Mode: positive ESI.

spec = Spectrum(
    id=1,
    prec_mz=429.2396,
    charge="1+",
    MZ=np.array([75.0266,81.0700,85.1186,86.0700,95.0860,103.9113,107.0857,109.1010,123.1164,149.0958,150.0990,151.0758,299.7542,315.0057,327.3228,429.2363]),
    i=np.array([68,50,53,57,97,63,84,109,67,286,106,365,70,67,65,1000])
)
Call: Fragments with one fitting formula: 151.0758 C9H11O2+, 123.1164 C9H15+, 109.1010 C8H13+, 107.0857 C8H11+, 95.0860 C7H11+, 81.0700 C6H9+. Tentative formulas, best first: C22H38O6P+ (score 0.48, explains 55%). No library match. Retention time: 5.8 min.

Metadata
Sample origin: Rattus norvegicus
Acquired on: Q Exactive
Preparation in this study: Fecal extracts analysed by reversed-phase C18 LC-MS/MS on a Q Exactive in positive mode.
Setting: chronic disruption of rhythms
Treatment: prebiotic diet
Material: feces
Title: ONR Primary - Rat - fecal
